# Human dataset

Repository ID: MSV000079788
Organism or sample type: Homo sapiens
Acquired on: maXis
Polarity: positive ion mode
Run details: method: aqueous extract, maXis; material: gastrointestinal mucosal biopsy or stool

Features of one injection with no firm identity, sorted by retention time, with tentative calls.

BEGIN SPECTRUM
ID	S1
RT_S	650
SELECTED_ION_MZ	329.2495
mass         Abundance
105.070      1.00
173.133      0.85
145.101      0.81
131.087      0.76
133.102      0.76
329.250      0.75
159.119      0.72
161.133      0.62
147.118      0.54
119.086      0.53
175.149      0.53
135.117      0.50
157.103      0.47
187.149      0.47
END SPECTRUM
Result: Small ions: 161.133 C12H17+, 145.101 C11H13+, 135.117 C10H15+, 133.102 C10H13+, 119.086 C9H11+, 105.070 C8H9+. Ranked ion formulas (unconfirmed): C22H33O2+ 0.13.

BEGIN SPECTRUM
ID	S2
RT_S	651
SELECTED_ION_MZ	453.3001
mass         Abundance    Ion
169.027      1.00
341.307      0.86         C21H41O3+
113.001      0.52         CH6O4P+
342.308      0.16
187.038      0.10
109.102      0.05         C8H13+
END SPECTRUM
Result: C22H46O7P+; most likely C22H45O7P as [M+H]+. No structure assigned. Likely class: Glycerophospholipids.
Candidates for C22H45O7P [M+H]+, with the chance of each: CCCCCCCCCCCCCCCCCC(=O)OCC(O)COP(=O)(O)OC (53%) | CCCCCCCCCCCCCCCCCC(=O)OC(CO)COP(=O)(O)OC (in silico) (3%) | none of these (44%)

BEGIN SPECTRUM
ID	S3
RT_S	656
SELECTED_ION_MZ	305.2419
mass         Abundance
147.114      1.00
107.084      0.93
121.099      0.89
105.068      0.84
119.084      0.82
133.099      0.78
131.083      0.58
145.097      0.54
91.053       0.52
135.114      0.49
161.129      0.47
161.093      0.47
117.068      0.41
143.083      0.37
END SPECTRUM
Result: Not annotated.

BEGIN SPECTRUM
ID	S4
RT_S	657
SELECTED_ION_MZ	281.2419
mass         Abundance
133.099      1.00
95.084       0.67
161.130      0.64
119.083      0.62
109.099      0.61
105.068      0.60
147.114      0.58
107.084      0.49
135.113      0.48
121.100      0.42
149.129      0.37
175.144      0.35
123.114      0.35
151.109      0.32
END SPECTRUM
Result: Unassigned.

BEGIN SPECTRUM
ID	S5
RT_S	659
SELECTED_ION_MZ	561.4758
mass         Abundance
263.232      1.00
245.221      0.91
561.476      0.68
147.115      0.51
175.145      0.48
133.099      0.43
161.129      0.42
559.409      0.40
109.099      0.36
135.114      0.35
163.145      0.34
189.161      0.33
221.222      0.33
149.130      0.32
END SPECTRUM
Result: No annotation.

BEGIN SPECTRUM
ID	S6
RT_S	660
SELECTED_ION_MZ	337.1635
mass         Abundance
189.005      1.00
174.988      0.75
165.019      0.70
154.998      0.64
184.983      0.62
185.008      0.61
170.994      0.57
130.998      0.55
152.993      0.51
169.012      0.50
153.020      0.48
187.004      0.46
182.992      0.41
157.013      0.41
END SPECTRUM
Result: Reads as metal adduct ion. A better scan would help confirm this.

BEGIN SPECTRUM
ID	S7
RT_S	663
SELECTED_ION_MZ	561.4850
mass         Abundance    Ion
559.417      1.00
109.101      0.51         C8H13+
123.116      0.45         C9H15+
163.147      0.35         C12H19+
245.226      0.32         C18H29+
561.480      0.31         C36H65O4+ (precursor)
543.475      0.24         C36H63O3+
135.116      0.22         C10H15+
159.114      0.22
525.469      0.22         C36H61O2+
179.143      0.22         C12H19O+
293.241      0.21
161.130      0.21
90.957       0.20
END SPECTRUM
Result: Best ion formula, uncertain: C36H65O4+.
Candidates for C36H64O4 [M+H]+, with the chance of each: 2-[(9Z,12Z)-octadeca-9,12-dienoyl]oxyoctadec-9-enoic acid, CCCCCC=CCC=CCCCCCCCC(=O)OC(CCCCCCC=CCCCCCCCC)C(=O)O (10%) | CCC=CCC=CCC=CCCCCCCCCCC(=O)OC(CCCCCCCCCCCCCC)C(=O)O (5%) | CCCCCCC1C=CC(CCCCCCCC(=O)O)C(C=CCCCCCCCC(=O)O)C1CCCCCC (5%) | none of these (80%)

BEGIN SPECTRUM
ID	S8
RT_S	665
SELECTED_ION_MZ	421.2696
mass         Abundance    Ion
155.010      1.00         C3H8O5P+
98.984       0.25         H4O4P+
337.205      0.11
137.004      0.10
277.076      0.09
138.137      0.08
127.990      0.08
245.123      0.08
175.087      0.07
109.103      0.07
320.060      0.07
387.337      0.07
172.122      0.07
242.971      0.07
END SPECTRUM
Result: Best ion formula, uncertain: C21H42O6P+.
Candidates for C21H41O6P [M+H]+, with the chance of each: CPA(18:0/0:0), CCCCCCCCCCCCCCCCCC(=O)OCC1COP(=O)(O)O1 (34%) | CCCCCCCC=CCCCCCCCCC1OCC(COP(=O)(O)O)O1 (5%) | none of these (61%)
